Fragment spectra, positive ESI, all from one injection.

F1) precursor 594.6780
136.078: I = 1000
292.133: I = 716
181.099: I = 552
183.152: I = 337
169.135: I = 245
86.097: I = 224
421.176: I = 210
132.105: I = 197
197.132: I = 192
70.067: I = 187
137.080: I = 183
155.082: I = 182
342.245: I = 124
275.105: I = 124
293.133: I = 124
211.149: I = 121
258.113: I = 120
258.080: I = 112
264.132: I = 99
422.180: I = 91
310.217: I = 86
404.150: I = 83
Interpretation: Low-mass fragments fit 86.097 C5H12N+. Possible markers: 86.097 (leucine or isoleucine immonium). Formula: undetermined. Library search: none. Elutes at 261 s.

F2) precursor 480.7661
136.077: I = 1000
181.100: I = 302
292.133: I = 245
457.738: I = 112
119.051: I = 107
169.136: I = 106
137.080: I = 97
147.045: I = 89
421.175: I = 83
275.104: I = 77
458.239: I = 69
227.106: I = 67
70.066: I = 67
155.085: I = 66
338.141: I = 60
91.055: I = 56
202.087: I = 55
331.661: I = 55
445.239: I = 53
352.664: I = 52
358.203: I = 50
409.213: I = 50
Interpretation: Low-mass fragments fit 169.136 C9H17N2O+, 70.066 C4H8N+. Formula: undetermined. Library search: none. Elutes at 266 s.

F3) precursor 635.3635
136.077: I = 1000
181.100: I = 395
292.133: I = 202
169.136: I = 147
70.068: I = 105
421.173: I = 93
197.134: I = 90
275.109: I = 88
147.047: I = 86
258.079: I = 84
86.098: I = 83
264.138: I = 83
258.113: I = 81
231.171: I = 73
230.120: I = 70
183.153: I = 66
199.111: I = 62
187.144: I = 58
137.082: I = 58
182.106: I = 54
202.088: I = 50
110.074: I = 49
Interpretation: Low-mass fragments fit 169.136 C9H17N2O+, 86.098 C5H12N+. Formula: undetermined. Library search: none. Elutes at 267 s.

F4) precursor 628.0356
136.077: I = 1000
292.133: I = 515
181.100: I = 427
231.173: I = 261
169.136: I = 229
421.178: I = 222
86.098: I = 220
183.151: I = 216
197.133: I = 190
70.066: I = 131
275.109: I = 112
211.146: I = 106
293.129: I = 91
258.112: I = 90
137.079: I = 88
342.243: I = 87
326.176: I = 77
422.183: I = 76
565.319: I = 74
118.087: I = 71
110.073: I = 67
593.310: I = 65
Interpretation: Low-mass fragments fit 169.136 C9H17N2O+, 118.087 C5H12NO2+, 86.098 C5H12N+, 70.066 C4H8N+. Possible markers: 86.098 (leucine or isoleucine immonium). Formula: undetermined. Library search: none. Elutes at 268 s.

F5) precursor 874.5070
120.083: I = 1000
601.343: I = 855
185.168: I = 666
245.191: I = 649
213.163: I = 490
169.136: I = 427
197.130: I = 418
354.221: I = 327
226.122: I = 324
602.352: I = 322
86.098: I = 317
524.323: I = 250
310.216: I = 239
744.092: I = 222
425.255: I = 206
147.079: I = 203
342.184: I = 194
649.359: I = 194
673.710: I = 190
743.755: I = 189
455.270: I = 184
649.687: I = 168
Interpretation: Low-mass fragments fit 86.098 C5H12N+. Possible markers: 86.098 (leucine or isoleucine immonium). Formula: undetermined. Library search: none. Elutes at 270 s.

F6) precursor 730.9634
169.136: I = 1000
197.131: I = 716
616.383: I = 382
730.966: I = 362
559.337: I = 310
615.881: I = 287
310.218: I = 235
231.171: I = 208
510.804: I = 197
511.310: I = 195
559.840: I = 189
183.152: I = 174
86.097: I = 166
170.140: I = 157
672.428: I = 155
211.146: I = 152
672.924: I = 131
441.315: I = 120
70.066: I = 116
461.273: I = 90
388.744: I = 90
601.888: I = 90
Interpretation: Low-mass fragments fit 86.097 C5H12N+, 70.066 C4H8N+. Possible markers: 86.097 (leucine or isoleucine immonium). Formula: undetermined. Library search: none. Elutes at 271 s.

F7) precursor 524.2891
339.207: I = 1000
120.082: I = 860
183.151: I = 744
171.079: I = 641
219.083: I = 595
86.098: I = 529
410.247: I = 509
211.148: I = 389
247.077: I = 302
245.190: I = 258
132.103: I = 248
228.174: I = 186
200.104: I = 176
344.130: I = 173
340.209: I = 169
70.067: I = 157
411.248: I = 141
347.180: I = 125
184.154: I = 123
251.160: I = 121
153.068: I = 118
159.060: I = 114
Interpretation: Low-mass fragments fit 86.098 C5H12N+. Possible markers: 86.098 (leucine or isoleucine immonium). Formula: undetermined. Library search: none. Elutes at 276 s.

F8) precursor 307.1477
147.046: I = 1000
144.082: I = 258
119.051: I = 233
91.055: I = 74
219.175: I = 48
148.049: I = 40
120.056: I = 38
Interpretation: Tentatively O=C(C=Cc1ccc(O)cc1)NCCc1c[nH]c2ccccc12 (C19H18N2O2, [M+H]+). Class: Indoles and derivatives. Estimated probability 0.57. Elutes at 277 s.
Annotated peaks: 91.055 C7H7+ | 119.051 C8H7O+ (C11H12N2O lost) | 144.082 C10H10N+ (C9H9NO2 lost) | 147.046 C9H7O2+ (C10H12N2 lost)
Structure candidates for C19H18N2O2 [M+H]+, most likely first: O=C(C=Cc1ccc(O)cc1)NCCc1c[nH]c2ccccc12 0.57 | O=C(C=Cc1ccc(O)cc1)NCCc1cc2ccccc2[nH]1 0.03 | other 0.40

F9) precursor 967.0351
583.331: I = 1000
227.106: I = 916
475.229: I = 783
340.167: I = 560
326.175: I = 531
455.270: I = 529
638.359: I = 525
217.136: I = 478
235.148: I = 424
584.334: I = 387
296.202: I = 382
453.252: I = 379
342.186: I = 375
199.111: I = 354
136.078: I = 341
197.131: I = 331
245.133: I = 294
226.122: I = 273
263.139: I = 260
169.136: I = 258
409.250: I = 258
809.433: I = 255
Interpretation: Low-mass fragments fit 169.136 C9H17N2O+. Formula: undetermined. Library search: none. Elutes at 285 s.

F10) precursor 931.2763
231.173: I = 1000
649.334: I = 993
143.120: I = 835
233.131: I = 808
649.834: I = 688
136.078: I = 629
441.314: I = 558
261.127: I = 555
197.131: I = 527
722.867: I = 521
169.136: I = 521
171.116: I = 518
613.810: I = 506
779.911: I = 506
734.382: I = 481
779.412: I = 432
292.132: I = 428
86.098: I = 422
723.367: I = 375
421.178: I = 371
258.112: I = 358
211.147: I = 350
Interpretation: Low-mass fragments fit 86.098 C5H12N+. Possible markers: 86.098 (leucine or isoleucine immonium). Formula: undetermined. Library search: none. Elutes at 303 s.

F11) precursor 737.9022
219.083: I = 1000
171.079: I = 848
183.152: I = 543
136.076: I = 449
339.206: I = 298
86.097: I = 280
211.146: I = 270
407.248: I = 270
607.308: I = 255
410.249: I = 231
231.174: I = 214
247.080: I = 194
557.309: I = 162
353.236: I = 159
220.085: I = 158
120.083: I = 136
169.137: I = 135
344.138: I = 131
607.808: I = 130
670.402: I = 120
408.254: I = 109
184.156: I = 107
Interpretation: Low-mass fragments fit 86.097 C5H12N+. Possible markers: 86.097 (leucine or isoleucine immonium). Formula: undetermined. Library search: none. Elutes at 310 s.

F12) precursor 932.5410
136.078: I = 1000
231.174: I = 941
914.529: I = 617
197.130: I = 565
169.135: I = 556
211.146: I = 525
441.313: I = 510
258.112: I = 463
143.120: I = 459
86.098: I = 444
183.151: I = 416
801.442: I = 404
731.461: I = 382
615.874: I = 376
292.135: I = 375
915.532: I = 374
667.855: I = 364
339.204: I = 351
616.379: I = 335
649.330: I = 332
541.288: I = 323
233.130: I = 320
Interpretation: Losses from the precursor: H2O to 914.529. Low-mass fragments fit 86.098 C5H12N+. Possible markers: 86.098 (leucine or isoleucine immonium). Formula: undetermined. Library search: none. Elutes at 311 s.

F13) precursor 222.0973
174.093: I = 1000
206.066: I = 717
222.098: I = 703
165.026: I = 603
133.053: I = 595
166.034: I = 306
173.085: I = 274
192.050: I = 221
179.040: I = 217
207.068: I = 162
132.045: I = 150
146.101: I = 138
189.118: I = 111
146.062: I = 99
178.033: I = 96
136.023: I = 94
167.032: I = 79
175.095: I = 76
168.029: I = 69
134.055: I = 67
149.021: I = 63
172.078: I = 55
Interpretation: Losses from the precursor: CH4S to 174.093, C4H8 to 166.034. Ranked ion formulas (unconfirmed): C12H16NOS+ (score 0.22, explains 72%). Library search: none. Elutes at 335 s.

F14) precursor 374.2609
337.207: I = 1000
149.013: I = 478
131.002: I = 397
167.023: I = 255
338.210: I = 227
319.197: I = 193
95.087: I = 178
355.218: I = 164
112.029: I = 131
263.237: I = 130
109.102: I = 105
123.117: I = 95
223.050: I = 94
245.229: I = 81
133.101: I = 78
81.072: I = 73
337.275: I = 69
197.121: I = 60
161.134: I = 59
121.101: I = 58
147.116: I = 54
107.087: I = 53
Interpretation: Low-mass fragments fit 109.102 C8H13+, 107.087 C8H11+, 95.087 C7H11+. Formula: undetermined. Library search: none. Elutes at 453 s.

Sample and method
Species: Mus musculus
Mass spectrometer: impact
Method: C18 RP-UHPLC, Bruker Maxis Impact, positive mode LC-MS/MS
Keywords: GNPS, Metabolomics, mus musculus
